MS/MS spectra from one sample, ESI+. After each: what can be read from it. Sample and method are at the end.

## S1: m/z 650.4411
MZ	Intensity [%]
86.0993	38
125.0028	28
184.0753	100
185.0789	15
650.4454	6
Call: Tentatively the lipid PC 25:1;O (C33H65NO9P, [M]+). (p = 0.68). RT 3.7 min.

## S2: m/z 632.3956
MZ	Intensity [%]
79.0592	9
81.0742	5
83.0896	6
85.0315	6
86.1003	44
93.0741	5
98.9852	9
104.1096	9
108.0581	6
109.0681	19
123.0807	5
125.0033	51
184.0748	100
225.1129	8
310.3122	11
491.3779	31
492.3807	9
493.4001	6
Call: Ion formula probably C32H59NO9P+. (p = 0.76). RT 3.7 min.
Peak assignments: 98.9852 = H4O4P+ | 123.0807 = C8H11O+ | 225.1129 = C12H17O4+ | 310.3122 = C20H40NO+ | 491.3779 = C30H51O5+

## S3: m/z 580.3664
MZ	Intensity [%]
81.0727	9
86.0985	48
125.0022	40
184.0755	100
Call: Likely formula C28H54NO9P ([M+H]+, ion C28H55NO9P+). Likely class: Glycerophospholipids. (p = 0.90). RT 3.7 min.

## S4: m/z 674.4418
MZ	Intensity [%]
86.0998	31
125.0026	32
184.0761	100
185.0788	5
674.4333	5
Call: Ion formula probably C35H65NO9P+. Likely class: Glycerophospholipids. (p = 0.90). RT 3.7 min.

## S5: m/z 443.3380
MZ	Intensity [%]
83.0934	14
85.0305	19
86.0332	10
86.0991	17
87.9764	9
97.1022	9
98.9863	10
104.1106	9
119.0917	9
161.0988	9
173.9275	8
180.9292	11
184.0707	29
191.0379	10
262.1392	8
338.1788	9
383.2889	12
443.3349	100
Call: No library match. No formula scored well. By mass alone: 97.1022 C7H13+. RT 3.7 min.

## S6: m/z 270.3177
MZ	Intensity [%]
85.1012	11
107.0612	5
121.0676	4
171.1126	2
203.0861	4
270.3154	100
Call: Ion formula probably C18H40N+. RT 3.8 min.

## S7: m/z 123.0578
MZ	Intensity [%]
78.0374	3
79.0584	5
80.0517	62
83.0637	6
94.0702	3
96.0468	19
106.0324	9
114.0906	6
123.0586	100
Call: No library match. No formula scored well. Precursor loses NH3 to 106.0324, HCN to 96.0468, HNCO to 80.0517. RT 3.8 min.

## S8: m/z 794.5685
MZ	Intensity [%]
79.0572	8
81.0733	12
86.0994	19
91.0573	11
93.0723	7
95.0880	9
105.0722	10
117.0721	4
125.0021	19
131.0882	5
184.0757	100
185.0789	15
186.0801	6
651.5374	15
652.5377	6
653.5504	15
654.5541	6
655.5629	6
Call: Ion formula C45H81NO8P+; adduct and structure open. Likely class: Glycerophospholipids. This scan alone may not settle the call. (p = 0.95). RT 3.9 min.
Peak assignments: 652.5377 = C39H75NO4P+ | 653.5504 = C43H73O4+

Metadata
Organism or sample type: Mus musculus
MS platform: maXis
Preparation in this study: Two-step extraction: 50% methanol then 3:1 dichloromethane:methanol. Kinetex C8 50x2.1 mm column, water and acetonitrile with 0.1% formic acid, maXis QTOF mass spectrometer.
Material: heart tissue
Health: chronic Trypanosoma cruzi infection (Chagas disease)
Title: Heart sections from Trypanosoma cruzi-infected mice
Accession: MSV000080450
